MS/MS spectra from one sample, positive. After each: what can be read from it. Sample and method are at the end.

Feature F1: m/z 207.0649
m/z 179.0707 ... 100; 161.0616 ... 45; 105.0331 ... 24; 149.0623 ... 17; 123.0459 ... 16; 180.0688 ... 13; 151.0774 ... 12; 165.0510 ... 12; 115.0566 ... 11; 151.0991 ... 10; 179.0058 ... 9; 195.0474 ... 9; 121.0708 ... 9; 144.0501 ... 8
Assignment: The ion is C11H11O4+. RT 1.4 min.

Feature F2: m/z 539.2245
m/z 337.1046 ... 100 C18H18NaO5+; 225.1120 ... 38 C12H17O4+; 338.1086 ... 20; 223.0879 ... 9; 339.1112 ... 8; 178.0833 ... 6; 179.1801 ... 5; 365.1519 ... 4 C26H21O2+; 523.1418 ... 4; 118.8448 ... 4; 383.7237 ... 4; 404.0241 ... 4; 149.0538 ... 3; 265.1947 ... 3
Assignment: Best ion formula, uncertain: C28H36NaO9+. RT 1.4 min.

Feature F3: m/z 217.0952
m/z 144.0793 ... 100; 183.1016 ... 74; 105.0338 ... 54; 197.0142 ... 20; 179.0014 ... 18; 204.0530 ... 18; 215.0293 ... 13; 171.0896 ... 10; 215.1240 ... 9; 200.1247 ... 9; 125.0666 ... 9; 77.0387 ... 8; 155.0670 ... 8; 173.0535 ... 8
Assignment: Losses from the precursor: CH2O2 to 171.0896. By mass alone: 77.0387 C6H5+. RT 1.5 min.

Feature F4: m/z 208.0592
m/z 162.0544 ... 100 C9H8NO2+ loss of CH2O2; 149.0648 ... 19; 137.0968 ... 11; 146.0343 ... 9; 184.9656 ... 9; 186.9545 ... 8; 190.0565 ... 8; 105.0310 ... 8; 191.0547 ... 8; 133.0979 ... 7; 147.1165 ... 6; 204.0576 ... 6; 151.0781 ... 6; 196.0526 ... 6
Assignment: Ion C10H10NO4+, likely [M+H]+ of C10H9NO4; structure open. A better scan would help confirm this. RT 1.6 min.

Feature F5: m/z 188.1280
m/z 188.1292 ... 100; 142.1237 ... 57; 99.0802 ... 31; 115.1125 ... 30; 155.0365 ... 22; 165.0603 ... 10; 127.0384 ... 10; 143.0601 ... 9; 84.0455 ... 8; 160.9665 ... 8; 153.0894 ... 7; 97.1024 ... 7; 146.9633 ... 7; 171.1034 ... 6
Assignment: The ion is C9H18NO3+. RT 1.6 min.

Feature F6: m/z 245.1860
m/z 86.0960 ... 100 C5H12N+; 245.1849 ... 71 C12H25N2O3+ (precursor); 87.1000 ... 15; 132.1033 ... 13; 227.1628 ... 9; 105.0378 ... 8; 226.1152 ... 8; 226.1459 ... 6; 145.0184 ... 6; 129.0231 ... 5; 147.1113 ... 5; 200.1835 ... 5; 157.0991 ... 4; 159.0836 ... 4
Assignment: [M+H]+ of C12H24N2O3; a weak lead is Leucylleucine, CC(C)CC(N)C(=O)NC(CC(C)C)C(=O)O or something close to it. RT 1.7 min.
Candidates for C12H24N2O3 [M+H]+, with the chance of each: 0.19 Leucylleucine, CC(C)CC(N)C(=O)NC(CC(C)C)C(=O)O | 0.09 2-[[(2S)-2-amino-4-methylpentanoyl]amino]hexanoic acid, CCCCC(NC(=O)C(N)CC(C)C)C(=O)O | 0.06 H-Leu-Ile-OH, CCC(C)C(NC(=O)C(N)CC(C)C)C(=O)O | 0.04 H-Ile-Leu-OH, CCC(C)C(N)C(=O)NC(CC(C)C)C(=O)O | 0.62 other

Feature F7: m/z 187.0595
m/z 155.0344 ... 100 C7H7O4+ loss of CH4O; 187.0592 ... 36 C8H11O5+ (precursor); 127.0392 ... 21 C6H7O3+ loss of C2H4O2; 142.1166 ... 15; 129.1123 ... 12; 113.0219 ... 8; 170.0588 ... 7; 146.0635 ... 7; 111.0450 ... 6; 119.9736 ... 6; 143.0287 ... 6; 169.0778 ... 6; 174.0576 ... 6; 141.0415 ... 6
Assignment: Ion C8H11O5+, likely [M+H]+ of C8H10O5; structure open. A better scan would help confirm this. RT 1.7 min.
Candidates for C8H10O5 [M+H]+, with the chance of each: 0.31 methyl 2-(3-methoxy-5-oxo-2H-furan-2-yl)acetate, COC(=O)CC1OC(=O)C=C1OC | 0.12 dimethyl (Z)-4-oxohex-2-enedioate, COC(=O)C=CC(=O)CC(=O)OC | 0.04 methyl 2-(4-hydroxy-3-methyl-5-oxo-2H-furan-2-yl)acetate, COC(=O)CC1OC(=O)C(O)=C1C | 0.53 other

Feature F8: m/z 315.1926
m/z 149.0596 ... 100 C9H9O2+; 315.1938 ... 15 C18H28NaO3+ (precursor); 150.0633 ... 11; 105.0340 ... 9 C7H5O+; 279.1683 ... 2
Assignment: [M+Na]+ of C18H28O3; best candidate, uncertain: 2-nonoxyethyl benzoate, CCCCCCCCCOCCOC(=O)c1ccccc1. RT 1.8 min.
Candidates for C18H28O3 [M+Na]+, with the chance of each: 0.67 2-nonoxyethyl benzoate, CCCCCCCCCOCCOC(=O)c1ccccc1 | 0.33 other

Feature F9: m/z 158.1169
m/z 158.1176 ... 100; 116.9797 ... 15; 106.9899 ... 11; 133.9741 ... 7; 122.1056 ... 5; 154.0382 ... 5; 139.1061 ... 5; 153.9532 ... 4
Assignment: The ion is C8H16NO2+. A better scan would help confirm this. RT 2.0 min.

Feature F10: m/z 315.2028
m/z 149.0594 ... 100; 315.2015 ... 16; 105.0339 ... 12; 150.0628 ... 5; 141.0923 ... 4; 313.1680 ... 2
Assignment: Formula candidates: C14H27N4O4+ (score 0.43, explains 64%). RT 2.2 min.

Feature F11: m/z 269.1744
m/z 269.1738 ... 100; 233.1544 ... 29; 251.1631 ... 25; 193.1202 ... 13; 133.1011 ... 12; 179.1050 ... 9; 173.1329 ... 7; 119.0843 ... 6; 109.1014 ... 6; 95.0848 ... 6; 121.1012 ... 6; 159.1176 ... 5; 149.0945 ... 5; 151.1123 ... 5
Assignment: The ion is C15H25O4+. A better scan would help confirm this. RT 2.2 min.

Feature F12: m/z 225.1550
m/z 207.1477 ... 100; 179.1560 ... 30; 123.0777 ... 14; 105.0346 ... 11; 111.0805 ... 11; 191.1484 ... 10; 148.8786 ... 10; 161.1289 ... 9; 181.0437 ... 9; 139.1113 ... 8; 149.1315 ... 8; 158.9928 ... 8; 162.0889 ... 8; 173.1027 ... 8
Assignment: By mass alone: 149.1315 C11H17+. RT 2.2 min.

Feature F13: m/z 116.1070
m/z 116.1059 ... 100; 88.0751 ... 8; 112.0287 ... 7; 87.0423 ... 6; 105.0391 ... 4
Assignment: The ion is C6H14NO+. RT 2.3 min.

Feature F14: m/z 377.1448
m/z 377.1435 ... 100 C17H21N4O6+ (precursor); 243.0869 ... 55; 149.0565 ... 9; 172.0854 ... 6; 189.0875 ... 6 C7H13N2O4+; 216.0883 ... 6 C12H12N2O2+•; 216.0747 ... 6; 375.1184 ... 5; 288.1385 ... 5; 375.1953 ... 5; 173.0516 ... 4; 244.0904 ... 4; 146.0580 ... 4; 198.0663 ... 4 C11H8N3O+
Assignment: [M+H]+ of C17H20N4O6; best candidate, uncertain: Riboflavin, Cc1cc2nc3c(=O)[nH]c(=O)nc-3n(CC(O)C(O)C(O)CO)c2cc1C. RT 2.3 min.
Candidates for C17H20N4O6 [M+H]+, with the chance of each: 0.58 Riboflavin, Cc1cc2nc3c(=O)[nH]c(=O)nc-3n(CC(O)C(O)C(O)CO)c2cc1C | 0.10 Cc1ccc2c(nc3c(=O)[nH]c(=O)nc-3n2CC(O)C(O)C(O)CO)c1C | 0.32 other

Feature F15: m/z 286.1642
m/z 172.0602 ... 100 C7H10NO4+; 167.0702 ... 27 C9H11O3+; 144.0642 ... 24; 286.1633 ... 23 C14H24NO5+ (precursor); 213.1119 ... 17 C11H17O4+ loss of C3H7NO; 173.0634 ... 14; 195.0985 ... 12; 163.0771 ... 10; 240.1593 ... 9 C13H22NO3+ loss of CH2O2; 284.1537 ... 7; 154.0472 ... 7; 267.1671 ... 7; 107.0481 ... 5 C7H7O+; 128.0680 ... 4
Assignment: Ion C14H24NO5+, likely [M+H]+ of C14H23NO5; structure open. Likely class: Carboxylic acids and derivatives. A better scan would help confirm this. RT 2.3 min.

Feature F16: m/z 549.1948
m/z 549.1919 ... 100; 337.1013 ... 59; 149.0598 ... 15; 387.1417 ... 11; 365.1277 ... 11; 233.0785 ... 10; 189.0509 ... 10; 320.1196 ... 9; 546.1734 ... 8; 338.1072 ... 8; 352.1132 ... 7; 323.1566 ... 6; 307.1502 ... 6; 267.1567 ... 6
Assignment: Losses from the precursor: C6H10O5 to 387.1417. RT 2.4 min.

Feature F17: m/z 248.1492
m/z 118.0860 ... 100 C5H12NO2+; 248.1474 ... 61 C11H22NO5+ (precursor); 202.1057 ... 17; 230.1377 ... 14 C11H20NO4+ loss of H2O; 184.0979 ... 7; 203.1127 ... 5; 119.0920 ... 4; 116.0385 ... 4; 144.0653 ... 4; 215.0213 ... 4; 184.1354 ... 3; 98.0221 ... 3; 160.0981 ... 3; 231.1422 ... 3
Assignment: Ion C11H22NO5+, likely [M+H]+ of C11H21NO5; structure open. A better scan would help confirm this. RT 2.4 min.

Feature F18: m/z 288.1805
m/z 174.0756 ... 100 C7H12NO4+; 128.0716 ... 78; 288.1807 ... 54 C14H26NO5+ (precursor); 242.1727 ... 32; 146.0808 ... 11 C6H12NO3+; 82.0655 ... 11 C5H8N+; 98.0978 ... 8; 129.0768 ... 8; 175.0794 ... 8; 172.0626 ... 7; 223.0586 ... 7; 152.0519 ... 7; 255.1821 ... 6; 186.0965 ... 6
Assignment: Best ion formula, uncertain: C14H26NO5+. A better scan would help confirm this. RT 2.4 min.

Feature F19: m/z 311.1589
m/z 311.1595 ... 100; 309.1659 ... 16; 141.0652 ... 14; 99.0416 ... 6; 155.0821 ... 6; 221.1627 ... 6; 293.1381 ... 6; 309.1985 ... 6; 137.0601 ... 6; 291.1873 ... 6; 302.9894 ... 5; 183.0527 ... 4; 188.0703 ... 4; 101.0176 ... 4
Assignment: By mass alone: 141.0652 C6H9N2O2+, 137.0601 C8H9O2+. RT 2.5 min.

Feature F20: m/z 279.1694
m/z 120.0813 ... 100 C8H10N+; 279.1684 ... 42 C15H23N2O3+ (precursor); 86.0952 ... 31; 166.0869 ... 19 C9H12NO2+; 191.1109 ... 12; 249.0650 ... 10; 124.0912 ... 9; 183.0938 ... 9; 121.0815 ... 8; 255.1279 ... 8; 137.0451 ... 8; 244.0821 ... 8; 263.1339 ... 8; 165.0194 ... 7
Assignment: [M+H]+ of C15H22N2O3; probably H-Leu-Phe-OH, CC(C)CC(N)C(=O)NC(Cc1ccccc1)C(=O)O or a near isomer. RT 2.5 min.
Candidates for C15H22N2O3 [M+H]+, with the chance of each: 0.24 H-Leu-Phe-OH, CC(C)CC(N)C(=O)NC(Cc1ccccc1)C(=O)O | 0.04 2-(2-aminohexanoylamino)-3-phenylpropanoic acid, CCCCC(N)C(=O)NC(Cc1ccccc1)C(=O)O | 0.03 H-Ile-Phe, CCC(C)C(N)C(=O)NC(Cc1ccccc1)C(=O)O | 0.69 other

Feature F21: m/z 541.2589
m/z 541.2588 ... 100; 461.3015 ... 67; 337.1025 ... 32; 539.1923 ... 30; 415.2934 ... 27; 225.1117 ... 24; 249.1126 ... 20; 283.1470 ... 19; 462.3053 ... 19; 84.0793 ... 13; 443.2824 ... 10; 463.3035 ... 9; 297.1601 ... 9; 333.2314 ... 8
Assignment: Losses from the precursor: SO3 to 461.3015, H3PO4 to 443.2824. RT 2.5 min.

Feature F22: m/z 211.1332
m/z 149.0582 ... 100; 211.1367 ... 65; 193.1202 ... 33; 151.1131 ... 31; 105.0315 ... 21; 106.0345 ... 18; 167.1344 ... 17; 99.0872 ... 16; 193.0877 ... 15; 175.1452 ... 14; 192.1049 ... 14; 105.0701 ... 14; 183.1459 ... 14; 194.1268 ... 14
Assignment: Best ion formula, uncertain: C12H19O3+. RT 2.5 min.

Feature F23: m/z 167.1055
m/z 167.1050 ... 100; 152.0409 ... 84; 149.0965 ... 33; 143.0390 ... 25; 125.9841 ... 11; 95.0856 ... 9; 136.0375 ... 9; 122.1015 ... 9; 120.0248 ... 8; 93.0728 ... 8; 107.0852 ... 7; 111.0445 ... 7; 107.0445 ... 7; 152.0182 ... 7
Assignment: By mass alone: 149.0965 C10H13O+, 111.0445 C6H7O2+, 107.0852 C8H11+, 95.0856 C7H11+. RT 2.5 min.

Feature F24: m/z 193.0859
m/z 193.0857 ... 100 C11H13O3+ (precursor); 123.0432 ... 46 C7H7O2+ loss of C4H6O; 149.0600 ... 37 C9H9O2+ loss of C2H4O; 165.0913 ... 19 C10H13O2+ loss of CO; 121.0632 ... 3; 175.0823 ... 3; 137.0560 ... 3; 166.0934 ... 2; 124.0467 ... 2; 150.0582 ... 2; 147.0446 ... 2 C9H7O2+ loss of C2H6O; 95.0521 ... 2; 175.0608 ... 2; 115.0531 ... 1
Assignment: The ion is C11H13O3+. A better scan would help confirm this. RT 2.5 min.

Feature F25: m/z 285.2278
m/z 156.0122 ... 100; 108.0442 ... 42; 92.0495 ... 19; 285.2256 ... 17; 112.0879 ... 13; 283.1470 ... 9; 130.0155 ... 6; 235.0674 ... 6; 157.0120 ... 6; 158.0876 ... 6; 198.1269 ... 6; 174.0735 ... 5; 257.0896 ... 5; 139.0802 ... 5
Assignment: Unassigned. RT 2.6 min.

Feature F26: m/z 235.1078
m/z 235.1066 ... 100 C12H15N2O3+ (precursor); 191.0815 ... 57 C10H11N2O2+ loss of C2H4O; 217.1001 ... 27; 189.1006 ... 18; 161.1067 ... 15 C10H13N2+ loss of C2H2O3; 147.0914 ... 14 C9H11N2+ loss of C3H4O3; 133.1017 ... 9 C10H13+; 173.0679 ... 8; 218.0963 ... 7; 228.0975 ... 7; 118.0488 ... 6 C4H8NO3+; 192.0949 ... 6; 145.0706 ... 6; 217.0706 ... 6
Assignment: Ion C12H15N2O3+, likely [M+H]+ of C12H14N2O3; structure open. RT 2.6 min.

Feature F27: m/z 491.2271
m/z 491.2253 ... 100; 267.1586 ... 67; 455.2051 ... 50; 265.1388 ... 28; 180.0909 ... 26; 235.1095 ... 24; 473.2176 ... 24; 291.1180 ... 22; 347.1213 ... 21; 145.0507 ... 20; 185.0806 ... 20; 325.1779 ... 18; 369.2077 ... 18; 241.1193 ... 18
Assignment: Best ion formula, uncertain: C26H35O9+. A better scan would help confirm this. RT 2.6 min.

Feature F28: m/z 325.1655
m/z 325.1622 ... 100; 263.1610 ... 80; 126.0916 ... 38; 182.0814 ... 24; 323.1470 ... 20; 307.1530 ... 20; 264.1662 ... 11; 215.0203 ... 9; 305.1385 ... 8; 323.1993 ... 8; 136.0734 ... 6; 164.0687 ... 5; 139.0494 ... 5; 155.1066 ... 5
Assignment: By mass alone: 155.1066 C9H15O2+, 139.0494 C6H7N2O2+, 126.0916 C7H12NO+. RT 2.7 min.

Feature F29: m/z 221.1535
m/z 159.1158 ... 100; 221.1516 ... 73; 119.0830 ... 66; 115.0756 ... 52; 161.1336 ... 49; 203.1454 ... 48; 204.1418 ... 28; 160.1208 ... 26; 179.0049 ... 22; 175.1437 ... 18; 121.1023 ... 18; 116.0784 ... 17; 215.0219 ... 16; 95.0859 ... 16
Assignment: By mass alone: 159.1158 C12H15+, 115.0756 C6H11O2+, 95.0859 C7H11+. RT 2.7 min.

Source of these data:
Source: Homo sapiens
MS platform: maXis
Preparation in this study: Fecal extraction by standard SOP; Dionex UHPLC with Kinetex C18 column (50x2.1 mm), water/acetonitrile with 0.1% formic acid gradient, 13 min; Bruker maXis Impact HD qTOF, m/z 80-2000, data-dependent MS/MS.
Sample: material: feces
Project: Danone fermentation study
MassIVE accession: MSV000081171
